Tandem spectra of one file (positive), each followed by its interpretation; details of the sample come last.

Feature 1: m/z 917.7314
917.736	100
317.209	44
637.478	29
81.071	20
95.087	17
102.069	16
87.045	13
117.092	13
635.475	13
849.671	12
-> Precursor loses C5H8 to 849.671. By mass alone: 95.087 C7H11+, 87.045 C4H7O2+, 81.071 C6H9+. Observed at 6.6 min.

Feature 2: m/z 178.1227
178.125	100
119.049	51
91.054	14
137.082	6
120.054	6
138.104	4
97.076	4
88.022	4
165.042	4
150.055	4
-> Precursor loses C3H9N to 119.049. By mass alone: 91.054 C7H7+. Possible markers: 91.054 (benzyl or tropylium). Tentative formulas, best first: C11H16NO+, score 0.39. Observed at 6.6 min.

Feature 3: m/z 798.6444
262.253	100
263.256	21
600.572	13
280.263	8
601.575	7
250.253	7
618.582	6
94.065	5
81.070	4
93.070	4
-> A weak lead: HexCer 40:2;O3, C46H87NO9, [M+H]+. Observed at 6.6 min.
Assigned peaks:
  81.070 C6H9+
  93.070 C7H9+
  94.065 C6H8N+
  250.253 C17H32N+
  262.253 C18H32N+
  280.263 C18H34NO+
  600.572 C40H74NO2+ (loss of C6H14O7)
  618.582 C40H76NO3+ (loss of C6H12O6)

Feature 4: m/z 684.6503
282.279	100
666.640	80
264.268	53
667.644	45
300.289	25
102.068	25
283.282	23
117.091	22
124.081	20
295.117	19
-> C42H86NO5+; most likely C42H85NO5 as [M+H]+. No structure assigned. Observed at 6.6 min.
Assigned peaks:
  117.091 C6H13O2+
  264.268 C18H34N+
  282.279 C18H36NO+
  300.289 C18H38NO2+
  666.640 C42H84NO4+ (loss of H2O)

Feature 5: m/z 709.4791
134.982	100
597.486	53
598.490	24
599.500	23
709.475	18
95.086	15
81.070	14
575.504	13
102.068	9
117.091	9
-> [M+Na]+ of C38H71O8P; a weak lead is CCCCCC=CCC=CCCCCCCCCCC(=O)OC(COC(=O)CCCCCCCCCCCCC)COP(=O)(O)OC or something close to it. Observed at 6.6 min.
Assigned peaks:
  81.070 C6H9+
  95.086 C7H11+
  117.091 C6H13O2+
  134.982 CH5NaO4P+
  599.500 C37H68NaO4+ (loss of CH3O4P)
  709.475 C38H71NaO8P+ (precursor)
Possible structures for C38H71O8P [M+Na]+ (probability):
  CCCCCC=CCC=CCCCCCCCC(=O)OC(COC(=O)CCCCCCCCCCCCCCC)COP(=O)(O)OC: 0.21
  CCCC=CCC=CCCCCCCCC(=O)OC(COC(=O)CCCCCCCCCCCCCCCCC)COP(=O)(O)OC: 0.04
  CCCCCC=CCC=CCCCCCCCCCC(=O)OC(COC(=O)CCCCCCCCCCCCC)COP(=O)(O)OC: 0.03
  CCCCCCC=CCC=CCCCCCCCC(=O)OC(COC(=O)CCCCCCCCCCCCCC)COP(=O)(O)OC: 0.03
  none of these: 0.69

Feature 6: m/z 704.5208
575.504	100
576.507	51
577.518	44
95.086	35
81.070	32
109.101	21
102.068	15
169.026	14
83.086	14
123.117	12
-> C38H75NO8P+; most likely C38H71O8P as [M+NH4]+. No structure assigned. Observed at 6.6 min.
Assigned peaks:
  81.070 C6H9+
  83.086 C6H11+
  95.086 C7H11+
  109.101 C8H13+
  123.117 C9H15+
  169.026 C4H10O5P+
  575.504 C37H67O4+ (loss of CH8NO4P)
  577.518 C37H69O4+ (loss of CH6NO4P)
Possible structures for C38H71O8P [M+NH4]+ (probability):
  CCCCCC=CCC=CCCCCCCCC(=O)OC(COC(=O)CCCCCCCCCCCCCCC)COP(=O)(O)OC: 0.30
  CCCCCC=CCC=CCCCCCCCC(=O)OCC(COP(=O)(O)OC)OC(=O)CCCCCCCCCCCCCCC (in silico): 0.04
  none of these: 0.66

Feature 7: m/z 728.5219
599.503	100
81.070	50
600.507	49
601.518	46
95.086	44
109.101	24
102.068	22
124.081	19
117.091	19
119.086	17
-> Ion formula probably C40H75NO8P+. Observed at 6.7 min.
Assigned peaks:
  81.070 C6H9+
  95.086 C7H11+
  109.101 C8H13+
  117.091 C6H13O2+
  119.086 C9H11+
  599.503 C39H67O4+ (loss of CH8NO4P)
  601.518 C39H69O4+ (loss of CH6NO4P)

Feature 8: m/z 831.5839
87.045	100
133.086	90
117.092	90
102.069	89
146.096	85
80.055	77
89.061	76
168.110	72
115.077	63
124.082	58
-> Ion formula probably C49H84O8P+. A better scan would help confirm this. Observed at 6.7 min.

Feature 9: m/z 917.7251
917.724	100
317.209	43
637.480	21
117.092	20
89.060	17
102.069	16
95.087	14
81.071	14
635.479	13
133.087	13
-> Ion formula probably C57H98NaO7+. Observed at 6.7 min.
Assigned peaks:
  81.071 C6H9+
  95.087 C7H11+
  317.209 C18H30NaO3+
  917.724 C57H98NaO7+ (precursor)

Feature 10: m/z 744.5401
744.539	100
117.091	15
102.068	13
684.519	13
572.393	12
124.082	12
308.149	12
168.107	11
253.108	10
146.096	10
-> Precursor loses C2H4O2 to 684.519. Observed at 6.7 min.

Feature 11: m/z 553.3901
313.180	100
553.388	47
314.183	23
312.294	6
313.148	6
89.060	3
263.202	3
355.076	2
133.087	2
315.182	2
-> Ion formula probably C30H58NaO5S+. Observed at 6.7 min.
Assigned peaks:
  313.180 C15H30NaO3S+
  553.388 C30H58NaO5S+ (precursor)
Possible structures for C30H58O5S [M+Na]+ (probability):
  Didodecyl 3,3'-sulphinylbispropionate, CCCCCCCCCCCCOC(=O)CC[S+]([O-])CCC(=O)OCCCCCCCCCCCC: 0.37
  none of these: 0.63

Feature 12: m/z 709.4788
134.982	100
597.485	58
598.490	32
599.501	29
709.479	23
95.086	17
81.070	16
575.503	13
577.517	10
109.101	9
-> [M+Na]+ of C38H71O8P; a weak lead is CCCCCC=CCC=CCCCCCCCCCC(=O)OC(COC(=O)CCCCCCCCCCCCC)COP(=O)(O)OC or something close to it. Class: Glycerophospholipids. Observed at 6.7 min.
Assigned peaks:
  81.070 C6H9+
  95.086 C7H11+
  109.101 C8H13+
  134.982 CH5NaO4P+
  598.490 C37H67NaO4+•
  599.501 C37H68NaO4+ (loss of CH3O4P)
  709.479 C38H71NaO8P+ (precursor)
Possible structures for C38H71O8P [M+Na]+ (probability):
  CCCCCC=CCC=CCCCCCCCC(=O)OC(COC(=O)CCCCCCCCCCCCCCC)COP(=O)(O)OC: 0.21
  CCCC=CCC=CCCCCCCCC(=O)OC(COC(=O)CCCCCCCCCCCCCCCCC)COP(=O)(O)OC: 0.04
  CCCCCC=CCC=CCCCCCCCCCC(=O)OC(COC(=O)CCCCCCCCCCCCC)COP(=O)(O)OC: 0.03
  CCCCCCC=CCC=CCCCCCCCC(=O)OC(COC(=O)CCCCCCCCCCCCCC)COP(=O)(O)OC: 0.03
  none of these: 0.69

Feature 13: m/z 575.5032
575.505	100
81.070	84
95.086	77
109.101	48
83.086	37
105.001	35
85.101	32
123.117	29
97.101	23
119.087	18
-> Ion formula probably C37H67O4+. The call may need more than this one scan. Observed at 6.8 min.
Assigned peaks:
  81.070 C6H9+
  83.086 C6H11+
  85.101 C6H13+
  95.086 C7H11+
  97.101 C7H13+
  109.101 C8H13+
  123.117 C9H15+
  575.505 C37H67O4+ (precursor)

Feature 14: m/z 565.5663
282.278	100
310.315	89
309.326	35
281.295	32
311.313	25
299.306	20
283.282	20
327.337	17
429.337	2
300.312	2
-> Likely N-[2-(hexadecanoylamino)ethyl]octadecanamide, CCCCCCCCCCCCCCCCCC(=O)NCCNC(=O)CCCCCCCCCCCCCCC or a close isomer (C36H72N2O2, [M+H]+). Observed at 6.8 min.
Assigned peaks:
  281.295 C18H37N2+
  282.278 C18H36NO+
  299.306 C18H39N2O+
  309.326 C20H41N2+
  327.337 C20H43N2O+
Possible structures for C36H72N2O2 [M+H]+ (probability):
  N-[2-(hexadecanoylamino)ethyl]octadecanamide, CCCCCCCCCCCCCCCCCC(=O)NCCNC(=O)CCCCCCCCCCCCCCC: 0.73
  none of these: 0.27

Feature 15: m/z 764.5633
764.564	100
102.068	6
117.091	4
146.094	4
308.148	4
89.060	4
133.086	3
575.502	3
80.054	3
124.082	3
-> Likely the lipid HexCer 36:2;O3 (C42H79NO9, [M+Na]+). A better scan would help confirm this. Observed at 6.8 min.
Assigned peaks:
  117.091 C6H13O2+
  146.094 C8H13NNa+
  764.564 C42H79NNaO9+ (precursor)

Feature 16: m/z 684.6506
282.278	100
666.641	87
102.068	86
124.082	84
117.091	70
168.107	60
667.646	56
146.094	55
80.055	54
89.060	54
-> Likely the lipid Cer 42:0;O4 (C42H85NO5, [M+H]+). Observed at 6.8 min.
Assigned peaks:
  117.091 C6H13O2+
  282.278 C18H36NO+
  666.641 C42H84NO4+ (loss of H2O)

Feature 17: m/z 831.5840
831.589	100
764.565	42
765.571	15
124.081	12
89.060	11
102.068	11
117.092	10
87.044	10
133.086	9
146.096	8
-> Ion formula probably C49H84O8P+. A better scan would help confirm this. Observed at 6.8 min.

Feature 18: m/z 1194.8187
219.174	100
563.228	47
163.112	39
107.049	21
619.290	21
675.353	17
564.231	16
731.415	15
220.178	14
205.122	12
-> Likely Antioxidant 1010, CC(C)(C)c1cc(CCC(=O)OCC(COC(=O)CCc2cc(C(C)(C)C)c(O)c(C(C)(C)C)c2)(COC(=O)CCc2cc(C(C)(C)C)c(O)c(C(C)(C)C)c2)COC(=O)CCc2cc(C(C)(C)C)c(O)c(C(C)(C)C)c2)cc(C(C)(C)C)c1O (C73H108O12, [M+NH4]+). Observed at 6.8 min.
Assigned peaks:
  107.049 C7H7O+ hydroxybenzyl
  163.112 C11H15O+
  205.122 C13H17O2+
  219.174 C15H23O+ from *Cc1cc(C(C)(C)C)c(O)c(C(C)(C)C)c1
  675.353 C40H51O9+
  731.415 C44H59O9+
Possible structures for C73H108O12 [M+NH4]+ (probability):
  Antioxidant 1010, CC(C)(C)c1cc(CCC(=O)OCC(COC(=O)CCc2cc(C(C)(C)C)c(O)c(C(C)(C)C)c2)(COC(=O)CCc2cc(C(C)(C)C)c(O)c(C(C)(C)C)c2)COC(=O)CCc2cc(C(C)(C)C)c(O)c(C(C)(C)C)c2)cc(C(C)(C)C)c1O: 0.84
  none of these: 0.16

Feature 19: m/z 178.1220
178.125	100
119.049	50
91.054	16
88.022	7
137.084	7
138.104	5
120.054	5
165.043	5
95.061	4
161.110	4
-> Precursor loses C3H9N to 119.049. By mass alone: 91.054 C7H7+. Possible markers: 91.054 (benzyl or tropylium). Tentative formulas, best first: C11H16NO+, score 0.42. Observed at 6.9 min.

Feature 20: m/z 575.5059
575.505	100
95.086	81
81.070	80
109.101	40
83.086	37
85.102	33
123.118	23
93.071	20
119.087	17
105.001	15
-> By mass alone: 119.087 C9H11+, 109.101 C8H13+, 95.086 C7H11+, 93.071 C7H9+, 85.102 C6H13+, 83.086 C6H11+, 81.070 C6H9+. Observed at 6.9 min.

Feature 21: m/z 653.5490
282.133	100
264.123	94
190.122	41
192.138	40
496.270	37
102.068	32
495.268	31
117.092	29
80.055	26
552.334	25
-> Unassigned. Observed at 6.9 min.

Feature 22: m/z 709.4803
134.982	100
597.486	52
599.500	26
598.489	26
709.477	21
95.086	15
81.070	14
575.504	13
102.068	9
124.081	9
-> [M+Na]+ of C38H71O8P; a weak lead is CCCCCC=CCC=CCCCCCCCCCC(=O)OC(COC(=O)CCCCCCCCCCCCC)COP(=O)(O)OC or something close to it. Observed at 6.9 min.
Assigned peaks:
  81.070 C6H9+
  95.086 C7H11+
  134.982 CH5NaO4P+
  599.500 C37H68NaO4+ (loss of CH3O4P)
  709.477 C38H71NaO8P+ (precursor)
Possible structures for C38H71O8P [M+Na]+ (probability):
  CCCCCC=CCC=CCCCCCCCC(=O)OC(COC(=O)CCCCCCCCCCCCCCC)COP(=O)(O)OC: 0.21
  CCCC=CCC=CCCCCCCCC(=O)OC(COC(=O)CCCCCCCCCCCCCCCCC)COP(=O)(O)OC: 0.04
  CCCCCC=CCC=CCCCCCCCCCC(=O)OC(COC(=O)CCCCCCCCCCCCC)COP(=O)(O)OC: 0.03
  CCCCCCC=CCC=CCCCCCCCC(=O)OC(COC(=O)CCCCCCCCCCCCCC)COP(=O)(O)OC: 0.03
  none of these: 0.69

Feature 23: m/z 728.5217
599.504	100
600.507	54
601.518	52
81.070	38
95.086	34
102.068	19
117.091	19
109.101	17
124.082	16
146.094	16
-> Ion formula probably C40H75NO8P+. Observed at 7.0 min.
Assigned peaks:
  81.070 C6H9+
  95.086 C7H11+
  109.101 C8H13+
  117.091 C6H13O2+
  599.504 C39H67O4+ (loss of CH8NO4P)
  601.518 C39H69O4+ (loss of CH6NO4P)
Possible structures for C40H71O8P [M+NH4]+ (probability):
  CCCCCC=CCC=CCCCCCCCC(=O)OCC(COP(=O)(O)OC)OC(=O)CCCCCCCC=CCC=CCCCCC: 0.13
  none of these: 0.87

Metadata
Source: Zea mays
Instrument: Q-Exactive
Preparation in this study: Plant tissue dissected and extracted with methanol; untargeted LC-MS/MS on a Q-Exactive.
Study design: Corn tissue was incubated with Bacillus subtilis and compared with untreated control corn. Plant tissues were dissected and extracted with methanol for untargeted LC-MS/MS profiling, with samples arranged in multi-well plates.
Extract: methanol
Treatment: untreated control
Material: corn plant tissue
Data set: Corn-Bacillus Interaction V
